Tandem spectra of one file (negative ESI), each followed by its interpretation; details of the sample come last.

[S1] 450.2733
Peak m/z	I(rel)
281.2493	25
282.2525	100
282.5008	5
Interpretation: The ion is C22H42O7P-. What was isolated is the M+1 isotope of that ion. Elutes at 547 s. Energy setting: 30.

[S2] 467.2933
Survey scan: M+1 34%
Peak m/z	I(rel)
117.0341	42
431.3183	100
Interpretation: Tentative composition C27H44ClO4-. This ion alone may not settle the call. Elutes at 542 s. Energy setting: 30.

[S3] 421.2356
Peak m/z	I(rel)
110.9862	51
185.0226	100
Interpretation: Ion C20H38O7P-, likely [M-H]- of C20H39O7P; structure open. Class: Glycerophospholipids. Confidence 0.83. Elutes at 537 s. Energy setting: 30.
Assigned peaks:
  m/z 185.0226 C4H10O6P-
Structure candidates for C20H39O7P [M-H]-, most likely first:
  CCCCCCC=CCCCCCCCC(=O)OCC(O)COP(=O)(O)OC (in silico), p=14%
  something else, p=86%

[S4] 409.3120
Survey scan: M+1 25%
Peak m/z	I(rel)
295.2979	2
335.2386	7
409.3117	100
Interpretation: Ion C28H41O2-, likely [M-H]- of C28H42O2; structure open. A better scan would help confirm this. Confidence 0.79. Elutes at 540 s. Energy setting: 30.
Assigned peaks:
  m/z 335.2386 C24H31O- (loss of C4H10O)
  m/z 409.3117 precursor

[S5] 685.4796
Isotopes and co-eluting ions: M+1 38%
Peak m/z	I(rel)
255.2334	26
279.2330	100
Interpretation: Ion C38H70O8P-, likely [M-H]- of C38H71O8P; structure open. Confidence 0.98. Elutes at 543 s. Energy setting: 30.
Assigned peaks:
  m/z 255.2334 C16H31O2-
  m/z 279.2330 C18H31O2-
Structure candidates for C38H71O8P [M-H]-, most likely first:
  CCCCCC=CCC=CCCCCCCCC(=O)OC(COC(=O)CCCCCCCCCCCCCCC)COP(=O)(O)OC, p=30%
  CCCCCC=CCC=CCCCCCCCC(=O)OCC(COP(=O)(O)OC)OC(=O)CCCCCCCCCCCCCCC (in silico), p=4%
  something else, p=66%

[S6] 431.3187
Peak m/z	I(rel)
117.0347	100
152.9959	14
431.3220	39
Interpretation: Ion C27H43O4-, likely [M-H]- of C27H44O4; structure open. A better scan would help confirm this. Confidence 0.92. Elutes at 538 s. Energy setting: 30.
Assigned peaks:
  m/z 117.0347 C8H5O-

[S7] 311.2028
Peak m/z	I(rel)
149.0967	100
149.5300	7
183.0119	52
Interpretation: Ion C21H27O2-, likely [M-H]- of C21H28O2; structure open. Confidence 0.78. Elutes at 544 s. Energy setting: 30.
Assigned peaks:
  m/z 149.0967 C10H13O-
Structure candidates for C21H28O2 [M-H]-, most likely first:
  2-[(3,5-diethyl-2-hydroxyphenyl)methyl]-4,6-diethylphenol, CCc1cc(CC)c(O)c(Cc2cc(CC)cc(CC)c2O)c1, p=10%
  Cc1cc(Cc2cc(C)c(C(C)C)cc2O)c(O)cc1C(C)C, p=7%
  2-tert-butyl-6-[(3-tert-butyl-2-hydroxyphenyl)methyl]phenol, CC(C)(C)c1cccc(Cc2cccc(C(C)(C)C)c2O)c1O, p=6%
  4-tert-butyl-2-[(5-tert-butyl-2-hydroxyphenyl)methyl]phenol, CC(C)(C)c1ccc(O)c(Cc2cc(C(C)(C)C)ccc2O)c1, p=6%
  something else, p=71%

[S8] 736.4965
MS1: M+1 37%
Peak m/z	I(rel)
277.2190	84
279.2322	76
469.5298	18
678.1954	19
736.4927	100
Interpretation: Tentative composition C41H71NO8P-. A better scan would help confirm this. Elutes at 541 s. Energy setting: 30.

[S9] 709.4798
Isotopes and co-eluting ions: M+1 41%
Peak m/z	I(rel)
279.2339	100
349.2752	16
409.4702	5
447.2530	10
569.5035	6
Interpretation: [M-H]- of C40H71O8P; a weak lead is CCCCC=CCC=CCCCCCCCC(=O)OCC(COP(=O)(O)OCC)OC(=O)CCCCCCCC=CCC=CCCCCC or something close to it. Confidence 0.51. Elutes at 539 s. Energy setting: 30.
Assigned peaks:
  m/z 279.2339 C18H31O2-
  m/z 349.2752 C22H37O3-
  m/z 447.2530 C22H40O7P-
Structure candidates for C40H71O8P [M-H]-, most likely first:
  CCCCCC=CCC=CCCCCCCCC(=O)OCC(COP(=O)(O)OC)OC(=O)CCCCCCCC=CCC=CCCCCC, p=14%
  CCCCC=CCC=CCCCCCCCC(=O)OCC(COP(=O)(O)OCC)OC(=O)CCCCCCCC=CCC=CCCCCC, p=6%
  something else, p=80%

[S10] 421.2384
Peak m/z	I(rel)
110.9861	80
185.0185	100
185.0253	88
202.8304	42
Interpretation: Tentative composition C20H38O7P-. A better scan would help confirm this. Elutes at 538 s. Energy setting: 30.

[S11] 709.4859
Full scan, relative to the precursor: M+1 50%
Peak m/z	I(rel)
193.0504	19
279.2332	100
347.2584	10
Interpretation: Ion C40H70O8P-, likely [M-H]- of C40H71O8P; structure open. Class: Glycerophospholipids. A better scan would help confirm this. Confidence 0.92. Elutes at 541 s. Energy setting: 30.
Assigned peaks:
  m/z 193.0504 C10H9O4-
  m/z 279.2332 C18H31O2-
  m/z 347.2584 C22H35O3-
Structure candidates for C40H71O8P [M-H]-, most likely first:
  CCCCCC=CCC=CCCCCCCCC(=O)OCC(COP(=O)(O)OC)OC(=O)CCCCCCCC=CCC=CCCCCC, p=24%
  CCCCC=CCC=CCCCCCCCC(=O)OCC(COP(=O)(O)OCC)OC(=O)CCCCCCCC=CCC=CCCCCC, p=11%
  CCC=CCC=CCC=CCCCCCCCCCC(=O)OC(COC(=O)CCCCCCCC=CCCCCCC)COP(=O)(O)OC, p=8%
  CCCC=CCC=CCCCCCCCC(=O)OCC(COP(=O)(O)OCCC)OC(=O)CCCCCCCC=CCC=CCCCCC, p=4%
  something else, p=53%

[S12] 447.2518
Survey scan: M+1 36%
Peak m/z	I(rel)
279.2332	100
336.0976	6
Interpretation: Tentative composition C22H40O7P-. May be an in-source fragment. Confidence 0.72. Elutes at 541 s. Energy setting: 30.
Assigned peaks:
  m/z 279.2332 C18H31O2-

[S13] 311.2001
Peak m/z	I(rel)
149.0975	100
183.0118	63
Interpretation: Ion C21H27O2-, likely [M-H]- of C21H28O2; structure open. Confidence 0.78. Elutes at 546 s. Energy setting: 30.
Assigned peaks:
  m/z 149.0975 C10H13O-
Structure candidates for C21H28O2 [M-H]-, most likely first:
  2-[(3,5-diethyl-2-hydroxyphenyl)methyl]-4,6-diethylphenol, CCc1cc(CC)c(O)c(Cc2cc(CC)cc(CC)c2O)c1, p=10%
  Cc1cc(Cc2cc(C)c(C(C)C)cc2O)c(O)cc1C(C)C, p=7%
  2-tert-butyl-6-[(3-tert-butyl-2-hydroxyphenyl)methyl]phenol, CC(C)(C)c1cccc(Cc2cccc(C(C)(C)C)c2O)c1O, p=6%
  4-tert-butyl-2-[(5-tert-butyl-2-hydroxyphenyl)methyl]phenol, CC(C)(C)c1ccc(O)c(Cc2cc(C(C)(C)C)ccc2O)c1, p=6%
  something else, p=71%

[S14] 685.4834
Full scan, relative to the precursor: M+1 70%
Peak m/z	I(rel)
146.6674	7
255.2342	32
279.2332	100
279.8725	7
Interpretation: Likely CCCCCC=CCC=CCCCCCCCC(=O)OC(COC(=O)CCCCCCCCCCCCCCC)COP(=O)(O)OC or a close isomer (C38H71O8P, [M-H]-). Confidence 0.81. Elutes at 537 s. Energy setting: 30.
Assigned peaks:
  m/z 279.2332 C18H31O2-
Structure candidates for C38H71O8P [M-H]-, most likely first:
  CCCCCC=CCC=CCCCCCCCC(=O)OC(COC(=O)CCCCCCCCCCCCCCC)COP(=O)(O)OC, p=47%
  something else, p=53%

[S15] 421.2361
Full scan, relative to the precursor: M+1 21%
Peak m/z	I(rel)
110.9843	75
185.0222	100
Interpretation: Ion C20H38O7P-, likely [M-H]- of C20H39O7P; structure open. Confidence 0.83. Elutes at 547 s. Energy setting: 30.
Assigned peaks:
  m/z 110.9843 CH4O4P-
  m/z 185.0222 C4H10O6P-
Structure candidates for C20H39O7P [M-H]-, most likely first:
  CCCCCCC=CCCCCCCCC(=O)OCC(O)COP(=O)(O)OC (in silico), p=14%
  something else, p=86%

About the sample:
Organism: Ipomoea batatas
Instrument: Shimadzu LCMS-9030
Extract: 80% methanol
Strain: Blesbok
Material: leaves
Method: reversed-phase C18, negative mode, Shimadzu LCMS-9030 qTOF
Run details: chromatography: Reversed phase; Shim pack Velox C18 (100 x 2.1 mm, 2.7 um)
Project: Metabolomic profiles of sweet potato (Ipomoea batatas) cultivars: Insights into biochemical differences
